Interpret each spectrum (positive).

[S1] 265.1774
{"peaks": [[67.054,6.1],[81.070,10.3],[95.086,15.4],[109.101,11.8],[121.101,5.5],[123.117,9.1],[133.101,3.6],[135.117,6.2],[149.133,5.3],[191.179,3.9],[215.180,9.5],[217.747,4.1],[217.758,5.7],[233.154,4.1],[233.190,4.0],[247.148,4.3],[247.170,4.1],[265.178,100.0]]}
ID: Tentative composition C14H26NaO3+. Elutes at 21.9 min.
Fragment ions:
67.054: C5H7+
81.070: C6H9+
95.086: C7H11+
109.101: C8H13+
121.101: C9H13+
123.117: C9H15+
133.101: C10H13+
135.117: C10H15+
149.133: C11H17+
191.179: C14H23+
265.178: C14H26NaO3+ precursor

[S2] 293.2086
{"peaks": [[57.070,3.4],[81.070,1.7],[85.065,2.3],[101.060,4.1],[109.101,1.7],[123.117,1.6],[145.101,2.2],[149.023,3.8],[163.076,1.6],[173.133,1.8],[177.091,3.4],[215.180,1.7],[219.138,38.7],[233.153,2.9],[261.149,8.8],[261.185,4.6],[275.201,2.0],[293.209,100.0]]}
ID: Ion formula C16H30NaO3+; adduct and structure open. This ion alone may not settle the call. Elutes at 21.9 min.

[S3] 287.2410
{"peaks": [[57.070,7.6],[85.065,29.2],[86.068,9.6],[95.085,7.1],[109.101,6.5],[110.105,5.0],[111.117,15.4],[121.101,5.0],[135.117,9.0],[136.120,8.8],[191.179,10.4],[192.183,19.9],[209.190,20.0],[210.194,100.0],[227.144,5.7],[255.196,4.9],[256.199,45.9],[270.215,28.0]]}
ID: Ion formula C16H32NO3+; adduct and structure open. What was isolated is the M+1 isotope of that ion. Elutes at 21.9 min.

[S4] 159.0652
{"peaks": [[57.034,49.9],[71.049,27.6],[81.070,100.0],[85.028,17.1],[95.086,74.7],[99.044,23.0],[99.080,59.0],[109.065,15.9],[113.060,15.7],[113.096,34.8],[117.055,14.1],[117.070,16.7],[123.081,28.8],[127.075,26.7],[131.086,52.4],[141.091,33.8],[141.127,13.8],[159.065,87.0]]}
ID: C7H11O4+; most likely C7H10O4 as [M+H]+. No structure assigned. Elutes at 22.0 min.

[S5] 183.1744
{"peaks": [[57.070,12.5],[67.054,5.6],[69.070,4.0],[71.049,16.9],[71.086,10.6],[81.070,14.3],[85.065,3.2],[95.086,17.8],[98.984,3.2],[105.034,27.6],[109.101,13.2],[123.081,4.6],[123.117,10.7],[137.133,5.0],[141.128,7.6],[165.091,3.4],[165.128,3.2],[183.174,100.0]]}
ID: C12H23O+; most likely C12H22O as [M+H]+. No structure assigned. Elutes at 22.0 min.
Fragment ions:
57.070: C4H9+
67.054: C5H7+
69.070: C5H9+
71.049: C4H7O+
71.086: C5H11+
81.070: C6H9+
85.065: C5H9O+
95.086: C7H11+
109.101: C8H13+
123.117: C9H15+
137.133: C10H17+
141.128: C9H17O+
183.174: C12H23O+ precursor

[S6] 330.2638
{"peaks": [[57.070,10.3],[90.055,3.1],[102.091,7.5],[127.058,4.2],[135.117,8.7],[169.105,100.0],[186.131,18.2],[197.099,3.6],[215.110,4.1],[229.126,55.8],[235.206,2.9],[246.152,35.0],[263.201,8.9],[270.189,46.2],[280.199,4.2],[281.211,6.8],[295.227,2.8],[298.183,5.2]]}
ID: Tentative composition C18H36NO4+. Much of the strong signal is not assigned to this ion. Elutes at 21.9 min.

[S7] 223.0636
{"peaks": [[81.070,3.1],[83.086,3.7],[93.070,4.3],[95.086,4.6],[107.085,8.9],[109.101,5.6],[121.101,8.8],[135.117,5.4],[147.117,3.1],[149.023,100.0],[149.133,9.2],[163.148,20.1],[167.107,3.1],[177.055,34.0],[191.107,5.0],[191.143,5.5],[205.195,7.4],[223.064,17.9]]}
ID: By mass alone: 107.085 C8H11+. Elutes at 22.0 min.

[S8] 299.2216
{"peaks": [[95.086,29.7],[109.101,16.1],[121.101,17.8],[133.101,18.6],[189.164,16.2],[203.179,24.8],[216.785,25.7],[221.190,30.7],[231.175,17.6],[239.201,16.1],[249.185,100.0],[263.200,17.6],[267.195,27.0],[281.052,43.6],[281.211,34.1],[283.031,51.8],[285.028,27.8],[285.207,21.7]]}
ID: C17H31O4+; most likely C17H30O4 as [M+H]+. No structure assigned. Elutes at 22.0 min.
Fragment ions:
95.086: C7H11+
109.101: C8H13+
121.101: C9H13+
133.101: C10H13+
189.164: C14H21+
203.179: C15H23+
221.190: C15H25O+
231.175: C16H23O+
239.201: C15H27O2+
249.185: C16H25O2+
263.200: C17H27O2+
267.195: C16H27O3+
281.211: C17H29O3+
285.207: C16H29O4+

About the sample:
Listed for the study as a whole: Synechococcus, environmental samples
Acquired on: Q Exactive HF
Preparation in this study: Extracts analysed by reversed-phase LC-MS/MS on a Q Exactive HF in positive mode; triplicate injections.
Method: positive mode LC-MS/MS, Q Exactive HF
Title: DOM Interlab-LCMS 2021 - Lab24
Accession: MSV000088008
